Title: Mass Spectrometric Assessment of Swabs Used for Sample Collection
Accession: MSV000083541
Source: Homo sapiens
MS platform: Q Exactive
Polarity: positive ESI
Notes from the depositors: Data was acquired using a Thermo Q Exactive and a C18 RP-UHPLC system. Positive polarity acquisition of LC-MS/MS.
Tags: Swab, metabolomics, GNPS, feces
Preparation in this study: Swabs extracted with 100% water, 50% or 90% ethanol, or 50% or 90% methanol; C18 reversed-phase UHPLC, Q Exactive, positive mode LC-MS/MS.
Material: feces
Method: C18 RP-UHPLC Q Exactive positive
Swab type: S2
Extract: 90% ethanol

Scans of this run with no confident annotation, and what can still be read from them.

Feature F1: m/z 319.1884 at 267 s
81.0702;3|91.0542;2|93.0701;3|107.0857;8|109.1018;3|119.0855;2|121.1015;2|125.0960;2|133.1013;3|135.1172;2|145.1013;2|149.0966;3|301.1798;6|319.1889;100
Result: Low-mass fragments fit 149.0966 C10H13O+, 135.1172 C10H15+, 133.1013 C10H13+, 121.1015 C9H13+, 119.0855 C9H11+, 109.1018 C8H13+, 107.0857 C8H11+, 93.0701 C7H9+, 91.0542 C7H7+, 81.0702 C6H9+. Commonly read as 91.0542 (benzyl or tropylium), though other structures fit.

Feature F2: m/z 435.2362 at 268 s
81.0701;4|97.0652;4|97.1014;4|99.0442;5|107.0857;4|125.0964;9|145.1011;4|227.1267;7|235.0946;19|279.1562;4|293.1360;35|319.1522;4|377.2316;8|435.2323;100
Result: Low-mass fragments fit 145.1011 C11H13+, 125.0964 C8H13O+, 107.0857 C8H11+, 99.0442 C5H7O2+, 97.1014 C7H13+, 97.0652 C6H9O+, 81.0701 C6H9+.

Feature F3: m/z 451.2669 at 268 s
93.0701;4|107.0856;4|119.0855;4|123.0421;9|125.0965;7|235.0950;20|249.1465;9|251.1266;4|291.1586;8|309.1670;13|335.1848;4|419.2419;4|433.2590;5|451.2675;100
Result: Ion formula probably C23H40NaO7+.
Peak formulas, by exact mass: 451.2675 C23H40NaO7+ (precursor); 419.2419 C22H36NaO6+ loss of CH4O; 335.1848 C17H28NaO5+; 309.1670 C15H26NaO5+; 251.1266 C12H20NaO4+; 249.1465 C13H22NaO3+; 235.0950 C11H16NaO4+; 125.0965 C8H13O+; 123.0421 C5H8NaO2+; 119.0855 C9H11+; 107.0856 C8H11+; 93.0701 C7H9+

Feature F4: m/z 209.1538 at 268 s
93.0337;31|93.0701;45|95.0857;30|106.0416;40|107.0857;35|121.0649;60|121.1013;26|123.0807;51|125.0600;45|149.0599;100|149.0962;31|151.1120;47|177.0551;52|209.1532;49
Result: Likely formula C13H20O2 ([M+H]+, ion C13H21O2+).
Peak formulas, by exact mass: 209.1532 C13H21O2+ (precursor); 151.1120 C10H15O+ loss of C3H6O; 149.0962 C10H13O+ loss of C3H8O; 125.0600 C7H9O2+ loss of C6H12; 123.0807 C8H11O+ loss of C5H10O; 121.1013 C9H13+ loss of C4H8O2; 121.0649 C8H9O+ loss of C5H12O; 107.0857 C8H11+; 106.0416 C7H6O+•; 95.0857 C7H11+; 93.0701 C7H9+; 93.0337 C6H5O+

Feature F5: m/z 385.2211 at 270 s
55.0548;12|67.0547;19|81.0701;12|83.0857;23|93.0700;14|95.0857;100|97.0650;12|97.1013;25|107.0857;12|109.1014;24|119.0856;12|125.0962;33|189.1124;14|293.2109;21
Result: Ion formula probably C20H33O7+. This scan alone may not settle the call.
Peak formulas, by exact mass: 293.2109 C18H29O3+ loss of C2H4O4; 189.1124 C9H17O4+; 125.0962 C8H13O+; 119.0856 C9H11+; 109.1014 C8H13+; 107.0857 C8H11+; 97.1013 C7H13+; 97.0650 C6H9O+; 95.0857 C7H11+; 93.0700 C7H9+; 83.0857 C6H11+; 81.0701 C6H9+; 67.0547 C5H7+; 55.0548 C4H7+

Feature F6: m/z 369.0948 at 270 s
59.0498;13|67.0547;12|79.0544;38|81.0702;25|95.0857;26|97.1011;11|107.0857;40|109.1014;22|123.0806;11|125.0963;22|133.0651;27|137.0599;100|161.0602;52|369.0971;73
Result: Formula candidates: C13H22O10P+, score 0.63; C18H18NaO7+, score 0.15. If C13H22O10P+: peaks explained: 161.0602 C10H9O2+, 137.0599 C8H9O2+, 133.0651 C9H9O+, 125.0963 C8H13O+, 123.0806 C8H11O+, 109.1014 C8H13+, 107.0857 C8H11+, 97.1011 C7H13+, 95.0857 C7H11+, 81.0702 C6H9+, 79.0544 C6H7+, 67.0547 C5H7+, 59.0498 C3H7O+. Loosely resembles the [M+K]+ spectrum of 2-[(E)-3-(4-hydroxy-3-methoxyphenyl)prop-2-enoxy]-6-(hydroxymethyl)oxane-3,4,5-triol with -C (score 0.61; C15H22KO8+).

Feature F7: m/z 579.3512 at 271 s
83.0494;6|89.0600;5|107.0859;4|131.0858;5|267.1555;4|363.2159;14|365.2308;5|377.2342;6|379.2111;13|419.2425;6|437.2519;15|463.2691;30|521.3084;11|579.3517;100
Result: Ion formula probably C30H52NaO9+.
Peak formulas, by exact mass: 579.3517 C30H52NaO9+ (precursor); 521.3084 C27H46NaO8+ loss of C3H6O; 463.2691 C24H40NaO7+; 437.2519 C22H38NaO7+; 419.2425 C22H36NaO6+; 377.2342 C22H33O5+; 365.2308 C19H34NaO5+; 131.0858 C10H11+; 107.0859 C8H11+; 89.0600 C4H9O2+; 83.0494 C5H7O+

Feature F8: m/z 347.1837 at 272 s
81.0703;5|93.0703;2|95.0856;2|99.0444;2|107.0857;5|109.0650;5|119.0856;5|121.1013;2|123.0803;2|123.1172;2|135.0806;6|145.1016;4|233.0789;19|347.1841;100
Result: Ion formula probably C18H28NaO5+. Another ion of the same compound would help confirm this.
Peak formulas, by exact mass: 347.1841 C18H28NaO5+ (precursor); 233.0789 C11H14NaO4+; 145.1016 C11H13+; 135.0806 C9H11O+; 123.1172 C9H15+; 123.0803 C8H11O+; 121.1013 C9H13+; 119.0856 C9H11+; 109.0650 C7H9O+; 107.0857 C8H11+; 99.0444 C5H7O2+; 95.0856 C7H11+; 93.0703 C7H9+; 81.0703 C6H9+

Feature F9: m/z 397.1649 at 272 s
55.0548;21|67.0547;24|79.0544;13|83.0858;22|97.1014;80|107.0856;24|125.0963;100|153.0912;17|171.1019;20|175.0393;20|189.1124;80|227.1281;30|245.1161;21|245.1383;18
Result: Ion formula probably C23H25O6+.
Peak formulas, by exact mass: 227.1281 C12H19O4+; 189.1124 C9H17O4+; 175.0393 C10H7O3+; 171.1019 C9H15O3+; 153.0912 C9H13O2+; 125.0963 C8H13O+; 107.0856 C8H11+; 97.1014 C7H13+; 83.0858 C6H11+; 79.0544 C6H7+; 67.0547 C5H7+; 55.0548 C4H7+

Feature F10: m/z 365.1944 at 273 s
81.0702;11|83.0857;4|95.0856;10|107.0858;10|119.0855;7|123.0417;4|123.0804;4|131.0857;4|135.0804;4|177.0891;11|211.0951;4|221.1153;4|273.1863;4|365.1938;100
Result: Ion formula probably C18H30NaO6+. This scan alone may not settle the call.
Peak formulas, by exact mass: 365.1938 C18H30NaO6+ (precursor); 273.1863 C18H25O2+ loss of H5NaO4; 221.1153 C11H18NaO3+; 211.0951 C9H16NaO4+; 177.0891 C9H14NaO2+; 135.0804 C9H11O+; 131.0857 C10H11+; 123.0804 C8H11O+; 123.0417 C5H8NaO2+; 119.0855 C9H11+; 107.0858 C8H11+; 95.0856 C7H11+; 83.0857 C6H11+; 81.0702 C6H9+

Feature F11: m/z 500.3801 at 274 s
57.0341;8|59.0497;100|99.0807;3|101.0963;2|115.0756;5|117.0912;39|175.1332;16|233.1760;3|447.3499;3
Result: Likely PPG (8), CC(O)COC(C)COC(C)COC(C)COC(C)COC(C)COC(C)COC(C)CO (C24H50O9, [M+NH4]+). Likely class: Organooxygen compounds.
Peak formulas, by exact mass: 175.1332 C9H19O3+; 117.0912 C6H13O2+; 115.0756 C6H11O2+; 59.0497 C3H7O+; 57.0341 C3H5O+
Possible structures for C24H50O9 [M+NH4]+ (probability): PPG (8), CC(O)COC(C)COC(C)COC(C)COC(C)COC(C)COC(C)COC(C)CO, p=0.72; CC(O)COC(C)COC(C)COC(C)COCC(C)OCC(C)OCC(C)OCC(C)O, p=0.06; other, p=0.22

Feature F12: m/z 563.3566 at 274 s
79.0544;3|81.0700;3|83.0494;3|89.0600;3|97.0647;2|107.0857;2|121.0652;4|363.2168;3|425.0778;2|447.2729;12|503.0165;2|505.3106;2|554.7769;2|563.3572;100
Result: Low-mass fragments fit 121.0652 C8H9O+, 107.0857 C8H11+, 89.0600 C4H9O2+, 83.0494 C5H7O+, 81.0700 C6H9+, 79.0544 C6H7+. Commonly read as 89.0600 (polyethylene glycol unit), though other structures fit.

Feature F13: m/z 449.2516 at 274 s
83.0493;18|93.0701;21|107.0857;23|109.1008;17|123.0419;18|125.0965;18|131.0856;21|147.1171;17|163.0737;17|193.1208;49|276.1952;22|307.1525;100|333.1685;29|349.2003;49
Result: Ion formula probably C23H38NaO7+.
Peak formulas, by exact mass: 333.1685 C17H26NaO5+; 307.1525 C15H24NaO5+; 193.1208 C10H18NaO2+; 163.0737 C8H12NaO2+; 147.1171 C11H15+; 131.0856 C10H11+; 125.0965 C8H13O+; 123.0419 C5H8NaO2+; 109.1008 C8H13+; 107.0857 C8H11+; 93.0701 C7H9+; 83.0493 C5H7O+

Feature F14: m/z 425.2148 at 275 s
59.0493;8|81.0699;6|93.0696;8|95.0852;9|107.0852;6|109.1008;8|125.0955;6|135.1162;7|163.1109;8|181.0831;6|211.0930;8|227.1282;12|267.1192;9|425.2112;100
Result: Low-mass fragments fit 109.1008 C8H13+, 107.0852 C8H11+, 95.0852 C7H11+, 93.0696 C7H9+, 81.0699 C6H9+, 59.0493 C3H7O+.

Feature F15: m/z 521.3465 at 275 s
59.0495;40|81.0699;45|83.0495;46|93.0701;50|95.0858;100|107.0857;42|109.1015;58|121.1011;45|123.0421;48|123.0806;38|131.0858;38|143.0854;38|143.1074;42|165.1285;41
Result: Low-mass fragments fit 143.1074 C8H15O2+, 143.0854 C11H11+, 131.0858 C10H11+, 123.0806 C8H11O+, 121.1011 C9H13+, 109.1015 C8H13+, 107.0857 C8H11+, 95.0858 C7H11+, 93.0701 C7H9+, 83.0495 C5H7O+, 81.0699 C6H9+, 59.0495 C3H7O+.
